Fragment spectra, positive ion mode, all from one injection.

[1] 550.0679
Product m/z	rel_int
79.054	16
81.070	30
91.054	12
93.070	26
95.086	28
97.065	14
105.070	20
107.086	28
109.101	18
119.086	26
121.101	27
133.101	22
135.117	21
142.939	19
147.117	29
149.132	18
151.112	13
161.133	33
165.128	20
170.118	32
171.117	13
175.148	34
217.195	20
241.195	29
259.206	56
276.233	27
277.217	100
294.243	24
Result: By mass alone: 171.117 C13H15+, 170.118 C9H16NO2+, 165.128 C11H17O+, 161.133 C12H17+, 151.112 C10H15O+, 149.132 C11H17+, 147.117 C11H15+, 135.117 C10H15+, 133.101 C10H13+, 121.101 C9H13+, 119.086 C9H11+, 109.101 C8H13+, 107.086 C8H11+, 105.070 C8H9+, 97.065 C6H9O+, 95.086 C7H11+, 93.070 C7H9+, 91.054 C7H7+, 81.070 C6H9+, 79.054 C6H7+. Eluted at 10.0 min.

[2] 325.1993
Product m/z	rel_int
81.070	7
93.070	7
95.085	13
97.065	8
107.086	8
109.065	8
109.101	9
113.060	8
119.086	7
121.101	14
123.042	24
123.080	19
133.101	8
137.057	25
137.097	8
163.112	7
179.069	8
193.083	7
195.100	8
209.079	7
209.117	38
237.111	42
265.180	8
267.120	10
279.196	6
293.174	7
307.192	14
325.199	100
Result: Best ion formula, uncertain: C16H30NaO5+. This ion alone may not settle the call. Confidence 0.77. Eluted at 9.8 min.
Annotated peaks: 81.070 = C6H9+ | 93.070 = C7H9+ | 95.085 = C7H11+ | 97.065 = C6H9O+ | 107.086 = C8H11+ | 109.065 = C7H9O+ | 109.101 = C8H13+ | 113.060 = C6H9O2+ | 119.086 = C9H11+ | 121.101 = C9H13+ | 123.042 = C5H8NaO2+ | 133.101 = C10H13+ | 137.057 = C6H10NaO2+ | 137.097 = C9H13O+ | 163.112 = C11H15O+ | 193.083 = C9H14NaO3+ | 195.100 = C9H16NaO3+ | 209.079 = C9H14NaO4+ | 237.111 = C11H18NaO4+ loss of C5H12O | 265.180 = C16H25O3+ loss of H5NaO2 | 267.120 = C12H20NaO5+ loss of C4H10 | 325.199 = precursor

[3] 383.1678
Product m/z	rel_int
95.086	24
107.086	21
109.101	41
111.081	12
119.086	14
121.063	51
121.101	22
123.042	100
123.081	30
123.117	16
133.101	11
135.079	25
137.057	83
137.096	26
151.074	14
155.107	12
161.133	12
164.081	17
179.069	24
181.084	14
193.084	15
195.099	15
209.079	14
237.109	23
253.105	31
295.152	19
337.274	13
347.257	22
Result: Ranked ion formulas (unconfirmed): C17H28NaO8+, score 0.30. Losses from the precursor: C6H10O4 to 237.109. By mass alone: 161.133 C12H17+, 155.107 C9H15O2+, 137.096 C9H13O+, 133.101 C10H13+, 123.117 C9H15+, 121.101 C9H13+, 119.086 C9H11+, 111.081 C7H11O+, 109.101 C8H13+, 107.086 C8H11+, 95.086 C7H11+. Eluted at 10.1 min.

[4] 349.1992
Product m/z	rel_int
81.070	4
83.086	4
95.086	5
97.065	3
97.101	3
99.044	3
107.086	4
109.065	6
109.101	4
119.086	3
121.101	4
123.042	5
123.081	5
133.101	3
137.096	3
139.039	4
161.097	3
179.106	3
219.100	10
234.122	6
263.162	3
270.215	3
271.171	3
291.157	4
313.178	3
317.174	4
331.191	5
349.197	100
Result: Ranked ion formulas (unconfirmed): C18H30NaO5+, score 0.13. Losses from the precursor: CH4O to 317.174, 2 H2O to 313.178. By mass alone: 139.039 C7H7O3+, 137.096 C9H13O+, 133.101 C10H13+, 121.101 C9H13+, 119.086 C9H11+, 109.101 C8H13+, 109.065 C7H9O+, 107.086 C8H11+, 99.044 C5H7O2+, 97.101 C7H13+, 97.065 C6H9O+, 95.086 C7H11+, 83.086 C6H11+, 81.070 C6H9+. Eluted at 9.9 min.

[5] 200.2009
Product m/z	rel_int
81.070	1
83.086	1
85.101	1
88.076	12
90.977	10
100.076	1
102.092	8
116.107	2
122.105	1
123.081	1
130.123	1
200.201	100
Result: [M+H]+ of C12H25NO; probably Dodecanamide, CCCCCCCCCCCC(N)=O or a near isomer. Confidence 0.78. Eluted at 10.1 min.
Chance of each structure for C12H25NO [M+H]+: Dodecanamide, CCCCCCCCCCCC(N)=O (0.78) | none of these (0.22)
Annotated peaks: 81.070 = C6H9+ | 83.086 = C6H11+ | 85.101 = C6H13+ | 88.076 = C4H10NO+ | 100.076 = C5H10NO+ | 102.092 = C5H12NO+ loss of C7H14 | 116.107 = C6H14NO+ loss of C6H12 | 130.123 = C7H16NO+ loss of C5H10 | 200.201 = precursor

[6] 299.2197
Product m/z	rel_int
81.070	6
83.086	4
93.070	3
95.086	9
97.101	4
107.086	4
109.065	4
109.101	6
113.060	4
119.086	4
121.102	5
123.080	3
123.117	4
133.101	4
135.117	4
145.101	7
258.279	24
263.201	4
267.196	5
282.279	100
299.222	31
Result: Composition C15H32NaO4+; not identified further. This ion alone may not settle the call. Some main peaks are unassigned, so the spectrum may be mixed. Eluted at 10.0 min.

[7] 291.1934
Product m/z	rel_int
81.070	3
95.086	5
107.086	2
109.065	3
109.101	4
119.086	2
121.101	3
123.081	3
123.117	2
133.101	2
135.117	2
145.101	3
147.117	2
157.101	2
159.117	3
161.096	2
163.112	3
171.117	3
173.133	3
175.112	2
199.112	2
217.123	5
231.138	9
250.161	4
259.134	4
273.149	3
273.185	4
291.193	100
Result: Best ion formula, uncertain: C16H28NaO3+. This ion alone may not settle the call. Confidence 0.88. Eluted at 10.1 min.
Annotated peaks: 81.070 = C6H9+ | 95.086 = C7H11+ | 107.086 = C8H11+ | 109.065 = C7H9O+ | 109.101 = C8H13+ | 119.086 = C9H11+ | 121.101 = C9H13+ | 123.117 = C9H15+ | 133.101 = C10H13+ | 135.117 = C10H15+ | 145.101 = C11H13+ | 147.117 = C11H15+ | 157.101 = C12H13+ | 159.117 = C12H15+ | 163.112 = C11H15O+ | 171.117 = C13H15+ | 173.133 = C13H17+ | 291.193 = precursor

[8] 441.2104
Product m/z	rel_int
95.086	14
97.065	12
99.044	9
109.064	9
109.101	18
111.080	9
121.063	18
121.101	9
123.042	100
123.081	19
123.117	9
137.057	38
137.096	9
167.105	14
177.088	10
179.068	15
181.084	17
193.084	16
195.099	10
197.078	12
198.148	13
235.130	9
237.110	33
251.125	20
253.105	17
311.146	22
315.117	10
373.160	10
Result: By mass alone: 137.096 C9H13O+, 123.117 C9H15+, 111.080 C7H11O+, 109.101 C8H13+, 99.044 C5H7O2+, 97.065 C6H9O+, 95.086 C7H11+. Eluted at 10.2 min.

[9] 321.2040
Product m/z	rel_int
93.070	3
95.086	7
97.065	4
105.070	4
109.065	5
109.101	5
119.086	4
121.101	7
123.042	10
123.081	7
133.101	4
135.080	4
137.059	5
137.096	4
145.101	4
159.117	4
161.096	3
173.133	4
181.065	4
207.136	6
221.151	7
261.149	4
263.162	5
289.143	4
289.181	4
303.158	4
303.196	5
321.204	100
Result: Likely formula C17H30O4 ([M+Na]+, ion C17H30NaO4+). This ion alone may not settle the call. Confidence 0.82. Eluted at 9.8 min.
Annotated peaks: 93.070 = C7H9+ | 95.086 = C7H11+ | 97.065 = C6H9O+ | 105.070 = C8H9+ | 109.065 = C7H9O+ | 109.101 = C8H13+ | 119.086 = C9H11+ | 121.101 = C9H13+ | 123.042 = C5H8NaO2+ | 133.101 = C10H13+ | 135.080 = C9H11O+ | 137.096 = C9H13O+ | 145.101 = C11H13+ | 159.117 = C12H15+ | 161.096 = C11H13O+ | 173.133 = C13H17+ | 207.136 = C11H20NaO2+ | 221.151 = C12H22NaO2+ | 263.162 = C14H24NaO3+ loss of C3H6O | 321.204 = precursor

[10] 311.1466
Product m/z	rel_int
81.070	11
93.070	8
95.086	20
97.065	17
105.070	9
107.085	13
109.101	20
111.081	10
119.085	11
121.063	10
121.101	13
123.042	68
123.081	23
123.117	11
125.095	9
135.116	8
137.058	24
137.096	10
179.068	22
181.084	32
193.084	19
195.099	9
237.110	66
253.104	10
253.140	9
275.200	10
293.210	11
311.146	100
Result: Likely formula C14H24O6 ([M+Na]+, ion C14H24NaO6+). Confidence 0.82. Eluted at 10.1 min.
Annotated peaks: 81.070 = C6H9+ | 93.070 = C7H9+ | 95.086 = C7H11+ | 97.065 = C6H9O+ | 105.070 = C8H9+ | 107.085 = C8H11+ | 109.101 = C8H13+ | 111.081 = C7H11O+ | 119.085 = C9H11+ | 121.063 = C6H10NaO+ | 121.101 = C9H13+ | 123.042 = C5H8NaO2+ | 123.117 = C9H15+ | 125.095 = C8H13O+ | 135.116 = C10H15+ | 137.058 = C6H10NaO2+ | 137.096 = C9H13O+ | 179.068 = C8H12NaO3+ | 181.084 = C8H14NaO3+ | 193.084 = C9H14NaO3+ | 195.099 = C9H16NaO3+ | 237.110 = C11H18NaO4+ loss of C3H6O2 | 311.146 = precursor

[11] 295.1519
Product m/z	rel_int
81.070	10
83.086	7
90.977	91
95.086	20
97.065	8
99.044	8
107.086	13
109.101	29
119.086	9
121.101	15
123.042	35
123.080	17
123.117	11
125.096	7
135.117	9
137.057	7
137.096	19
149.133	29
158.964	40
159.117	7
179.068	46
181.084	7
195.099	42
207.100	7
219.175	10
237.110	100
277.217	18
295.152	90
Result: Best ion formula, uncertain: C14H24NaO5+. Confidence 0.58. Eluted at 10.2 min.
Annotated peaks: 81.070 = C6H9+ | 83.086 = C6H11+ | 95.086 = C7H11+ | 97.065 = C6H9O+ | 99.044 = C5H7O2+ | 107.086 = C8H11+ | 109.101 = C8H13+ | 119.086 = C9H11+ | 121.101 = C9H13+ | 123.042 = C5H8NaO2+ | 123.117 = C9H15+ | 125.096 = C8H13O+ | 135.117 = C10H15+ | 137.057 = C6H10NaO2+ | 137.096 = C9H13O+ | 149.133 = C11H17+ | 159.117 = C12H15+ | 179.068 = C8H12NaO3+ | 181.084 = C8H14NaO3+ | 195.099 = C9H16NaO3+ | 207.100 = C10H16NaO3+ loss of C4H8O2 | 237.110 = C11H18NaO4+ loss of C3H6O | 295.152 = precursor

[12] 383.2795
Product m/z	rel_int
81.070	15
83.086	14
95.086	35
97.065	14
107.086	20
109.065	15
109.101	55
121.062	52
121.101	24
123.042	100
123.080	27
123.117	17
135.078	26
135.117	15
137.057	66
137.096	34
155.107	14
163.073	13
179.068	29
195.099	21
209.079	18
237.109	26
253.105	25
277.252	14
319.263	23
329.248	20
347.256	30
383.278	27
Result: Composition C22H39O5+; not identified further. This ion alone may not settle the call. Eluted at 10.2 min.

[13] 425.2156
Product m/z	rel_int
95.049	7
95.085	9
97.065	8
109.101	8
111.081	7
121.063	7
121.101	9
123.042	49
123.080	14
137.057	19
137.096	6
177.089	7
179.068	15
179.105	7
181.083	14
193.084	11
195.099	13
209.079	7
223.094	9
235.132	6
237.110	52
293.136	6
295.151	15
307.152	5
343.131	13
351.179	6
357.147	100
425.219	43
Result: Likely formula C20H34O8 ([M+Na]+, ion C20H34NaO8+). Confidence 0.71. Eluted at 10.2 min.
Annotated peaks: 95.049 = C6H7O+ | 95.085 = C7H11+ | 97.065 = C6H9O+ | 109.101 = C8H13+ | 111.081 = C7H11O+ | 121.063 = C6H10NaO+ | 121.101 = C9H13+ | 123.042 = C5H8NaO2+ | 137.057 = C6H10NaO2+ | 137.096 = C9H13O+ | 177.089 = C9H14NaO2+ | 179.068 = C8H12NaO3+ | 179.105 = C9H16NaO2+ | 181.083 = C8H14NaO3+ | 193.084 = C9H14NaO3+ | 195.099 = C9H16NaO3+ | 209.079 = C9H14NaO4+ | 223.094 = C10H16NaO4+ | 235.132 = C12H20NaO3+ | 237.110 = C11H18NaO4+ | 293.136 = C14H22NaO5+ | 295.151 = C14H24NaO5+ | 307.152 = C15H24NaO5+ | 351.179 = C17H28NaO6+ loss of C3H6O2 | 425.219 = precursor

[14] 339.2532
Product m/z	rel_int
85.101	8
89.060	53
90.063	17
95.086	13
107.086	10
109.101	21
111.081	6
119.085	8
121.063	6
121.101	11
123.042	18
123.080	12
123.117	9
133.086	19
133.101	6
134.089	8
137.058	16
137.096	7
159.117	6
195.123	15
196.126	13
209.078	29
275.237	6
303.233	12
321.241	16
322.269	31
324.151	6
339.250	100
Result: Losses from the precursor: 2 H2O to 303.233, CH2O2 + H2O to 275.237. By mass alone: 137.096 C9H13O+, 133.101 C10H13+, 133.086 C6H13O3+, 123.117 C9H15+, 121.101 C9H13+, 119.085 C9H11+, 111.081 C7H11O+, 109.101 C8H13+, 107.086 C8H11+, 95.086 C7H11+, 89.060 C4H9O2+, 85.101 C6H13+. Often a marker: 133.086 (polyethylene glycol unit), 89.060 (polyethylene glycol unit); isomers are possible. Eluted at 10.0 min.

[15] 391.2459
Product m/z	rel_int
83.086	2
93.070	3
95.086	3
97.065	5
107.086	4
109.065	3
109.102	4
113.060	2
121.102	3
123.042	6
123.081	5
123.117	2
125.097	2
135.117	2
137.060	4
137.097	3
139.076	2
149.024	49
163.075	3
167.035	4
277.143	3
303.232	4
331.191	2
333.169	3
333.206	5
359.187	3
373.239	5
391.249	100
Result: Ranked ion formulas (unconfirmed): C21H36NaO5+, score 0.24. By mass alone: 137.097 C9H13O+, 137.060 C8H9O2+, 121.102 C9H13+, 109.065 C7H9O+, 107.086 C8H11+, 97.065 C6H9O+, 95.086 C7H11+, 93.070 C7H9+. Eluted at 9.9 min.

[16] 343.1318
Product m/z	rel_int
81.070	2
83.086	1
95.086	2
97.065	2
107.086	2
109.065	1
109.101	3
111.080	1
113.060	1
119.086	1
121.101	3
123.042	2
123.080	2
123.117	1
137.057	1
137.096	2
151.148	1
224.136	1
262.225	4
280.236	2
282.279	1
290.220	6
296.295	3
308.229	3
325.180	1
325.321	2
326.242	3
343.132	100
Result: By mass alone: 151.148 C11H19+, 137.096 C9H13O+, 123.117 C9H15+, 121.101 C9H13+, 119.086 C9H11+, 113.060 C6H9O2+, 111.080 C7H11O+, 109.101 C8H13+, 109.065 C7H9O+, 107.086 C8H11+, 97.065 C6H9O+, 95.086 C7H11+, 83.086 C6H11+, 81.070 C6H9+. Eluted at 10.0 min.

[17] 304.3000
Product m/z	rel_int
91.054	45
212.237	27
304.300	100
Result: [M]+ of C21H38N: Benzododecinium, CCCCCCCCCCCC[N+](C)(C)Cc1ccccc1, or an isomer much like it. Class: Benzene and substituted derivatives. Confidence 0.97. Eluted at 10.1 min.
Chance of each structure for C21H38N [M]+: Benzododecinium, CCCCCCCCCCCC[N+](C)(C)Cc1ccccc1 (0.97) | none of these (0.03)
Annotated peaks: 91.054 = C7H7+ | 212.237 = C14H30N+ loss of C7H8 | 304.300 = precursor

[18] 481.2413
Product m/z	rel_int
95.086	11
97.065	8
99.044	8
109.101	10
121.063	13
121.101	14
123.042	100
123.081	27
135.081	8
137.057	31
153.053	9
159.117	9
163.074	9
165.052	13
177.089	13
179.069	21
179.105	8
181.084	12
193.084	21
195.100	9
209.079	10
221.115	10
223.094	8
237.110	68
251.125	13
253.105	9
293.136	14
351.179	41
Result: Ranked ion formulas (unconfirmed): C23H38NaO9+, score 0.32. By mass alone: 159.117 C12H15+, 135.081 C9H11O+, 121.101 C9H13+, 109.101 C8H13+, 99.044 C5H7O2+, 97.065 C6H9O+, 95.086 C7H11+. Eluted at 10.2 min.

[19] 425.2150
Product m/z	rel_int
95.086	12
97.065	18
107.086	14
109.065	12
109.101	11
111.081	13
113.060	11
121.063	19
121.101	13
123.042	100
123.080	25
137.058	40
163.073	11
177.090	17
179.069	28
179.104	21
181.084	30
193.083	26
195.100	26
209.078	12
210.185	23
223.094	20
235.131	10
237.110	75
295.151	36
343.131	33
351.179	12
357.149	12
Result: Likely formula C20H34O8 ([M+Na]+, ion C20H34NaO8+). Confidence 0.87. Eluted at 9.8 min.
Annotated peaks: 95.086 = C7H11+ | 97.065 = C6H9O+ | 107.086 = C8H11+ | 109.065 = C7H9O+ | 109.101 = C8H13+ | 111.081 = C7H11O+ | 113.060 = C6H9O2+ | 121.063 = C6H10NaO+ | 121.101 = C9H13+ | 123.042 = C5H8NaO2+ | 137.058 = C6H10NaO2+ | 163.073 = C8H12NaO2+ | 177.090 = C9H14NaO2+ | 179.069 = C8H12NaO3+ | 179.104 = C9H16NaO2+ | 181.084 = C8H14NaO3+ | 193.083 = C9H14NaO3+ | 195.100 = C9H16NaO3+ | 209.078 = C9H14NaO4+ | 223.094 = C10H16NaO4+ | 235.131 = C12H20NaO3+ | 237.110 = C11H18NaO4+ | 295.151 = C14H24NaO5+ | 351.179 = C17H28NaO6+ loss of C3H6O2

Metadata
Source given for the study: environmental samples
Mass spectrometer: Q Exactive
Study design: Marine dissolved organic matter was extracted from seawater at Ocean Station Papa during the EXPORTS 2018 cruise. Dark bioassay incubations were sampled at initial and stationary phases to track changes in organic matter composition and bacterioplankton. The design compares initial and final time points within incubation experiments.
Setting: dark incubation experiment
Extract: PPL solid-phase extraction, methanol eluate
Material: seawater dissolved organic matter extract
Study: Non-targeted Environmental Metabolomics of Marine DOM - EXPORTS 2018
